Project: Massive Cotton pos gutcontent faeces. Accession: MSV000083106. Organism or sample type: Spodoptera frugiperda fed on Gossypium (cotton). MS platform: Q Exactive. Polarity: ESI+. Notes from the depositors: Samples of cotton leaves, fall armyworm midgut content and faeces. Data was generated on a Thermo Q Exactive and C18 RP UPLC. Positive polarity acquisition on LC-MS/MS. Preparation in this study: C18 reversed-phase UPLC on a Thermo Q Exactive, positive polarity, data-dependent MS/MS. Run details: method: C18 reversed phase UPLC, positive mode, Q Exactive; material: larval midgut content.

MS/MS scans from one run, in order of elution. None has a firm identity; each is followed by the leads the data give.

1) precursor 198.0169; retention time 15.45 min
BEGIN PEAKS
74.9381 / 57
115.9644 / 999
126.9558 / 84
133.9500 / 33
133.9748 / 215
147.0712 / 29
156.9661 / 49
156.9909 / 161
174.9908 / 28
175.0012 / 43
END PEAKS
Reads as inorganic or metal-containing ion.

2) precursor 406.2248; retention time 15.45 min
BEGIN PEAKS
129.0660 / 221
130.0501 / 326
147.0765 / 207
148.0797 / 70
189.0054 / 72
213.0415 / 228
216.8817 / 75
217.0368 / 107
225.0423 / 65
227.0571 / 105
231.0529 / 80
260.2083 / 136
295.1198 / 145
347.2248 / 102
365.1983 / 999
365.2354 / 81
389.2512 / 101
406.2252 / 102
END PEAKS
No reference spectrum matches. No confident formula. Small ions: 147.0765 C5H11N2O3+, 130.0501 C5H8NO3+, 129.0660 C5H9N2O2+.

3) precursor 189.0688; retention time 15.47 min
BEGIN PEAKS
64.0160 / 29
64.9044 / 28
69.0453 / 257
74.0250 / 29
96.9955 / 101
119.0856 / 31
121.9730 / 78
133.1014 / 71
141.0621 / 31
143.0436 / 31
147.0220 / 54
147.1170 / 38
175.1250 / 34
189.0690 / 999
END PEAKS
Best ion formula, uncertain: C7H13N2O2S+. A better scan would help confirm this.

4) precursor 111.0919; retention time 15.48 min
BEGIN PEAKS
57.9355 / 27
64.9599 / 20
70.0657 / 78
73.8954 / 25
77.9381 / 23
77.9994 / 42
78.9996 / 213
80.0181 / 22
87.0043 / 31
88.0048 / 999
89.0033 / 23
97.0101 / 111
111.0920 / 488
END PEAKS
Best ion formula, uncertain: C6H11N2+. The call may need more than this one scan. Much of the strong signal is not assigned to this ion.

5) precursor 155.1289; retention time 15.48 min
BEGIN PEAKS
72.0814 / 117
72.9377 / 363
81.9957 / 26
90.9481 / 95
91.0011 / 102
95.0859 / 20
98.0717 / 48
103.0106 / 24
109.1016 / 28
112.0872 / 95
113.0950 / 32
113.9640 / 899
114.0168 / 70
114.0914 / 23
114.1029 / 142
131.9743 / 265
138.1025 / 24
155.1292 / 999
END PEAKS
Composition C7H15N4+; not identified further. A better scan would help confirm this. Much of the strong signal is not assigned to this ion.

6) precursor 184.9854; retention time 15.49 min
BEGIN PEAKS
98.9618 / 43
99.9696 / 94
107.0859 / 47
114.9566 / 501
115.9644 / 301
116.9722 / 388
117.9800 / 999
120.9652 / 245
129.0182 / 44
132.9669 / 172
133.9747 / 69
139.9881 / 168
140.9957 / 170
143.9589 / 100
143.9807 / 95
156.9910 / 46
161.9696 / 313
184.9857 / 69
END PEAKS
Reads as inorganic or metal-containing ion.

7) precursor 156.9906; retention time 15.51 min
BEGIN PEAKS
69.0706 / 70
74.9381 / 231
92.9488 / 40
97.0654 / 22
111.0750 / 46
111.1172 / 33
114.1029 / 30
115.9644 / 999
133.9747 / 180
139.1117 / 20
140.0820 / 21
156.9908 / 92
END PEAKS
Reads as inorganic or metal-containing ion.

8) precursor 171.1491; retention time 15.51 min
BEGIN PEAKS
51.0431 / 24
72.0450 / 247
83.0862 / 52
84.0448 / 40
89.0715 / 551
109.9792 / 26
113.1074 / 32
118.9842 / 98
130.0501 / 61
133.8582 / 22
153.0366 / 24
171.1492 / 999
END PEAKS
Peaks explained: 89.0715 C3H9N2O+, 83.0862 C6H11+, 72.0450 C3H6NO+. Tentatively 3-Cyclohexyl-1,1-dimethylurea, CN(C)C(=O)NC1CCCCC1 or a related isomer (C9H18N2O, [M+H]+).
Possible structures for C9H18N2O [M+H]+ (probability): 3-Cyclohexyl-1,1-dimethylurea, CN(C)C(=O)NC1CCCCC1 0.32 | something else 0.68

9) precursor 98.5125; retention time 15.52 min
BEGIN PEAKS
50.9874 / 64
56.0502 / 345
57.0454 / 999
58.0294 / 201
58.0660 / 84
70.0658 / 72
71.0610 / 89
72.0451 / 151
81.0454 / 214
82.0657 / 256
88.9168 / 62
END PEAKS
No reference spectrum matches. No confident formula.

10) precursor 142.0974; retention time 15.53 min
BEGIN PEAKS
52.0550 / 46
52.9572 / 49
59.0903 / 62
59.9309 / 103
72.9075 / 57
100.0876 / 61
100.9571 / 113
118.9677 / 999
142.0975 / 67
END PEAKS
Composition C6H12N3O+; not identified further. Another ion of the same compound would help confirm this. Much of the strong signal is not assigned to this ion.

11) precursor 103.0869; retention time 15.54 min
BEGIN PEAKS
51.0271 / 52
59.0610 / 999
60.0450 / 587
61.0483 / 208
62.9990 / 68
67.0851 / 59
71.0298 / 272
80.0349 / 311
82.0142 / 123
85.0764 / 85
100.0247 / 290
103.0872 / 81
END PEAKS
Peaks explained: 85.0764 C4H9N2+, 60.0450 C2H6NO+, 59.0610 C2H7N2+. Likely formula C4H10N2O ([M+H]+, ion C4H11N2O+).
Possible structures for C4H10N2O [M+H]+ (probability): 3,5-dimethyl-1,2,4-oxadiazolidine, CC1NOC(C)N1 0.18 | 2,5-dimethyl-1,3,4-oxadiazolidine, CC1NNC(C)O1 0.07 | something else 0.75

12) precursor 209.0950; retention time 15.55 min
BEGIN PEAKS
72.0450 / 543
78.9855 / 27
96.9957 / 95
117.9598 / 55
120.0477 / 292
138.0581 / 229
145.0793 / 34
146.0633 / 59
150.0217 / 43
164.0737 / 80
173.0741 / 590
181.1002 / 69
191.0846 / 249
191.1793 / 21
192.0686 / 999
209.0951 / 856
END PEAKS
Best ion formula, uncertain: C7H17N2O3S+. The call may need more than this one scan.

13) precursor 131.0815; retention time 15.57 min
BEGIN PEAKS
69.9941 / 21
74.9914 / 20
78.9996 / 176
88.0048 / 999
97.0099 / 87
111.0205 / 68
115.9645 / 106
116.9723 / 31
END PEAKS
Best ion formula, uncertain: C5H11N2O2+. Another ion of the same compound would help confirm this. Much of the strong signal is not assigned to this ion.

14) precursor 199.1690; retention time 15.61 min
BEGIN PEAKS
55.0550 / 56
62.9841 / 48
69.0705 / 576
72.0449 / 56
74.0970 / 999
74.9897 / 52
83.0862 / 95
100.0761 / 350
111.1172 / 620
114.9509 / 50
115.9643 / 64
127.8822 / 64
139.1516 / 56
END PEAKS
Assigned ions: 111.1172 C8H15+, 83.0862 C6H11+, 69.0705 C5H9+. Likely formula C12H22O2 ([M+H]+, ion C12H23O2+).

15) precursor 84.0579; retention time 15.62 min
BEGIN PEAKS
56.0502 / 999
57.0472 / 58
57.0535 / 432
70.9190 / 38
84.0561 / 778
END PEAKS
Likely formula C3H5N3 ([M+H]+, ion C3H6N3+).
